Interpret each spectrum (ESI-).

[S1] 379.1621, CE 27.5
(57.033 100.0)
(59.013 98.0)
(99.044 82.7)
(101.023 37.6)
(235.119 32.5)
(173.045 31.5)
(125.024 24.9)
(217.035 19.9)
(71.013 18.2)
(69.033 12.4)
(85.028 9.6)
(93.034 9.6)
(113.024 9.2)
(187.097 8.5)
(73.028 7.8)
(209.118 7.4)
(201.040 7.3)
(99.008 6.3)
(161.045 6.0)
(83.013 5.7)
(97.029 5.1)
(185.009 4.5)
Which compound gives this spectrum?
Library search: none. Tentative formulas, best first: C17H23N4O6- (95% of fragment height).

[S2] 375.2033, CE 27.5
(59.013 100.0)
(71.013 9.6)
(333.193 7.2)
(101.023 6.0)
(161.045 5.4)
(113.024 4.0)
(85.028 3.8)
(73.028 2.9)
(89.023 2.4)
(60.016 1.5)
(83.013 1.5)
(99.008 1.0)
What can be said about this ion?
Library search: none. Tentative formulas, best first: C19H27N4O4- (87% of fragment height).

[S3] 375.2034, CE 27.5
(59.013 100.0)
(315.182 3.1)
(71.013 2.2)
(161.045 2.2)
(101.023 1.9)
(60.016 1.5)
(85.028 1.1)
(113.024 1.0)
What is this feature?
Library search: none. Tentative formulas, best first: C19H27N4O4- (85% of fragment height).

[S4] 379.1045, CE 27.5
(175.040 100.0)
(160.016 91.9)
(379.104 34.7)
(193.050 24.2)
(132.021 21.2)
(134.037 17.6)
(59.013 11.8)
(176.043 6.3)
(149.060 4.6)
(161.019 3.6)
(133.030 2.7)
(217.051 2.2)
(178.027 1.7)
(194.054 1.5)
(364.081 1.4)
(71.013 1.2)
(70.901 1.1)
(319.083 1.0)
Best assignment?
Likely formula C18H20O9 ([M-H]-, ion C18H19O9-).

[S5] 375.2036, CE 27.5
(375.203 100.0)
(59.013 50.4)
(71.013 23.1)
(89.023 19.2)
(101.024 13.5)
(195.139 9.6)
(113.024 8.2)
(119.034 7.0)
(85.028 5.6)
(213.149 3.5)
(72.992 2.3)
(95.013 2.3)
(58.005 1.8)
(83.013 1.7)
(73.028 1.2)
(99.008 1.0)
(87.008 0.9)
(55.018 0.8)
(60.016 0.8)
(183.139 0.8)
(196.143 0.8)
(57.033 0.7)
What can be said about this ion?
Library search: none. Tentative formulas, best first: C19H27N4O4- (93% of fragment height).

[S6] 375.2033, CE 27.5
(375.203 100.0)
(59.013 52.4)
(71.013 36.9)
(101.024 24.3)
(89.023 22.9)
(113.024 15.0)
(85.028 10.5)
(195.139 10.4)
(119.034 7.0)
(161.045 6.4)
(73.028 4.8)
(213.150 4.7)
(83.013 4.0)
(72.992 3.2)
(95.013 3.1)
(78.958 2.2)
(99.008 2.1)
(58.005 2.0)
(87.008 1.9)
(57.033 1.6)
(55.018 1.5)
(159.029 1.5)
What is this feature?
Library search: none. Tentative formulas, best first: C19H27N4O4- (94% of fragment height).

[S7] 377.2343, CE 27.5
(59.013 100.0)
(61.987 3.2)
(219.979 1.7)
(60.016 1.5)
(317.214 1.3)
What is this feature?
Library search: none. Tentative formulas, best first: C23H29N4O- (72% of fragment height). Top candidate: [M-H]- of C23H30N4O.

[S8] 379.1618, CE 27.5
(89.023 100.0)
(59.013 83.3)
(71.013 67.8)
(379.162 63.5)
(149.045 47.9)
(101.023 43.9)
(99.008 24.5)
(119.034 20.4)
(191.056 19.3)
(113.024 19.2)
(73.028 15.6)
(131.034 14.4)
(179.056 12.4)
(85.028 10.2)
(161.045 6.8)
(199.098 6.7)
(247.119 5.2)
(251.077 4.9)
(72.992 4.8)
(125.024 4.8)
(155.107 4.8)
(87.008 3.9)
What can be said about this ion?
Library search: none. Tentative formulas, best first: C17H23N4O6- (93% of fragment height).

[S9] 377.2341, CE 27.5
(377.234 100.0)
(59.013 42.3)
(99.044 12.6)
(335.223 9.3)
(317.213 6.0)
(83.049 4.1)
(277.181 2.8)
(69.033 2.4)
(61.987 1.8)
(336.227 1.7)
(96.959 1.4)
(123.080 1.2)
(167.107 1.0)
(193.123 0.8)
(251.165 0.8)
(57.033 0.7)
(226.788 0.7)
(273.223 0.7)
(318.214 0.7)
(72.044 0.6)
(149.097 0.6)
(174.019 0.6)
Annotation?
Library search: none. No confident formula. Neutral losses: C2H2O to 335.223, C2H4O2 to 317.213.

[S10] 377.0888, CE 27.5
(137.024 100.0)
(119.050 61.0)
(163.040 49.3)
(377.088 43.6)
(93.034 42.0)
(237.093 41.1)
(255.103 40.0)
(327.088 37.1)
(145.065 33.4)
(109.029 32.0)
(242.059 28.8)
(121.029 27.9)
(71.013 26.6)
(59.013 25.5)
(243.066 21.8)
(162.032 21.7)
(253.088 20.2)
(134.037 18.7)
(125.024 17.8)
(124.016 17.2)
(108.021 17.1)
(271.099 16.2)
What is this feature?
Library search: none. Tentative formulas, best first: C11H17N6O7S- (100% of fragment height); C19H13N4O5- (94% of fragment height). Small ions: 108.021 C4H2N3O-.

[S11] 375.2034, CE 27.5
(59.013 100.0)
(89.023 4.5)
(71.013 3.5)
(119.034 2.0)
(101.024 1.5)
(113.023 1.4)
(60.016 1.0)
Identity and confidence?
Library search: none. Tentative formulas, best first: C19H27N4O4- (95% of fragment height). Top candidate: [M-H]- of C19H28N4O4.

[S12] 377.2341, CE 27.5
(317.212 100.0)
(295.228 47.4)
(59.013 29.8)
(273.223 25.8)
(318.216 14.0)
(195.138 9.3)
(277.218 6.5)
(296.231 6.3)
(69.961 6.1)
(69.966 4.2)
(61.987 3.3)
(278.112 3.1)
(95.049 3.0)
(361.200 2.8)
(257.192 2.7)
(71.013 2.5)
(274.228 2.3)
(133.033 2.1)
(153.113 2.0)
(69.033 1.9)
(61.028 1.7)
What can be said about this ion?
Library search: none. Tentative formulas, best first: C22H33O5- (44% of fragment height). Top candidate: [M-H]- of C22H34O5. Assuming C22H33O5-: fragment formulas: 317.212 C20H29O3-, 295.228 C18H31O3-, 273.223 C19H29O-.

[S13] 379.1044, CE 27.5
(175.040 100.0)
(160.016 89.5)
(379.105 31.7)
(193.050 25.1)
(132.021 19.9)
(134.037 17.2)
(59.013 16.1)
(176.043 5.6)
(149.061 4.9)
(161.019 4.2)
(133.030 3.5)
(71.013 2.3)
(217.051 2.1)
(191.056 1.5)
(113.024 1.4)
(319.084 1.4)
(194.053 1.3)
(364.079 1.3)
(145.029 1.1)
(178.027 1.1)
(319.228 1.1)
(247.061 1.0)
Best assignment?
Likely formula C18H20O9 ([M-H]-, ion C18H19O9-).

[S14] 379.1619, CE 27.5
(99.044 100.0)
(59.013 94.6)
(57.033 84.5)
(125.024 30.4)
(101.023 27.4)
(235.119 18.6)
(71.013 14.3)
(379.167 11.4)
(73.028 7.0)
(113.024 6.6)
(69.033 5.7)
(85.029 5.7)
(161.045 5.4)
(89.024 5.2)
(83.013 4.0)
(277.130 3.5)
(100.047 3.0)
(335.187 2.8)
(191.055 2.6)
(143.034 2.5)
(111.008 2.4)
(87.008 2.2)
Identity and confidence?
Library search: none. Tentative formulas, best first: C17H23N4O6- (93% of fragment height).

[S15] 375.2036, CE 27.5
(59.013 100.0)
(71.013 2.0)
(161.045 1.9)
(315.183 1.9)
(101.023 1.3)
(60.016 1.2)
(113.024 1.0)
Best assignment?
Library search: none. Tentative formulas, best first: C19H27N4O4- (88% of fragment height). Top candidate: [M-H]- of C19H28N4O4.

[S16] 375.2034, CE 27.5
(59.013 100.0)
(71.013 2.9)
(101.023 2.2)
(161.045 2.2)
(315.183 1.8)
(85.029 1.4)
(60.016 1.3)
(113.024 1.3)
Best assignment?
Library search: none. Tentative formulas, best first: C19H27N4O4- (87% of fragment height).

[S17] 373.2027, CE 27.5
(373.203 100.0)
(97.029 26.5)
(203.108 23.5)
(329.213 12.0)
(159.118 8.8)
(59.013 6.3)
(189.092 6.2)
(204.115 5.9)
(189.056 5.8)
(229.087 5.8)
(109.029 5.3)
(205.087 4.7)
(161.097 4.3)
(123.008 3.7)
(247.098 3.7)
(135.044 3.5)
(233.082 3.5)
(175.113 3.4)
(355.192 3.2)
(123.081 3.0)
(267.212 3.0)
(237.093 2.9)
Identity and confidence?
Composition C22H29O5-; not identified further.

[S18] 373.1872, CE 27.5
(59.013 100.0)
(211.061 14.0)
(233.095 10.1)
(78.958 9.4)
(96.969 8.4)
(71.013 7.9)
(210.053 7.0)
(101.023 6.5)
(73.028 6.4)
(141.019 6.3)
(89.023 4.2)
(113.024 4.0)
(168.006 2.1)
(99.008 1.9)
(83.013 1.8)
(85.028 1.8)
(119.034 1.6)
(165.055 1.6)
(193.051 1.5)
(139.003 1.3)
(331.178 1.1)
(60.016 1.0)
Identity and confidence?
Assigned ions: 211.061 C10H11O5-, 141.019 C6H5O4-. Likely formula C18H30O8 ([M-H]-, ion C18H29O8-).

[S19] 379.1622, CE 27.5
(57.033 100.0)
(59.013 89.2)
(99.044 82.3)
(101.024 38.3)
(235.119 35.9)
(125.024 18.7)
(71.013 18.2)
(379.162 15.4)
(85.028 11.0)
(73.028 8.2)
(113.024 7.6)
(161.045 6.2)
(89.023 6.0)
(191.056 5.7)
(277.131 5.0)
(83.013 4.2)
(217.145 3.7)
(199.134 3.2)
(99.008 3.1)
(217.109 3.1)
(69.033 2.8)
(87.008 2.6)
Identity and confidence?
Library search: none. Tentative formulas, best first: C17H23N4O6- (100% of fragment height).

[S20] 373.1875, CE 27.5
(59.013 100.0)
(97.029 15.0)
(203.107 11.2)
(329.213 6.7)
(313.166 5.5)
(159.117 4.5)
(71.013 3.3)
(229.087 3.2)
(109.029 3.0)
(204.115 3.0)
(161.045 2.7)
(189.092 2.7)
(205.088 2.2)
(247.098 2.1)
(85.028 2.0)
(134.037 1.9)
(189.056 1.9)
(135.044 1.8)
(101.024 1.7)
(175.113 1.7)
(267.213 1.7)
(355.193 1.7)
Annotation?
Main product ions: 313.166 C16H25O6-, 203.107 C13H15O2-, 159.117 C12H15-. Likely formula C18H30O8 ([M-H]-, ion C18H29O8-).

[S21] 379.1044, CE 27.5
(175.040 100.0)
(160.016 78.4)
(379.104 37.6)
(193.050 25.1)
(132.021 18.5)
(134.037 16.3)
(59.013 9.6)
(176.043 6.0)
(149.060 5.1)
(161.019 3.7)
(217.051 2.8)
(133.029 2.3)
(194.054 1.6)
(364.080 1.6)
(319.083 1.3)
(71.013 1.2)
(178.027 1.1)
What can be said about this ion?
Likely formula C18H20O9 ([M-H]-, ion C18H19O9-).

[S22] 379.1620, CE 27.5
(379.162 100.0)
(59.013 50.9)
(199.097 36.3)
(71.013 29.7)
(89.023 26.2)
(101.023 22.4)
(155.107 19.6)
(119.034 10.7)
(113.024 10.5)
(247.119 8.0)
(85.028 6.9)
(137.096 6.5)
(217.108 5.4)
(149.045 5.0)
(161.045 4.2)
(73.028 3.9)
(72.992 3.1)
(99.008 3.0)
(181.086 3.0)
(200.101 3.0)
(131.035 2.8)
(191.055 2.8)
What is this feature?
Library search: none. Tentative formulas, best first: C17H23N4O6- (95% of fragment height). Top candidate: [M-H]- of C17H24N4O6. Neutral losses: C5H8O4 to 247.119.

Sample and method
Organism listed for the study: Solidago canadensis
MS platform: Q Exactive
Title: Reference metabolome of Solidago canadensis, several tissues, redundant spectra removed
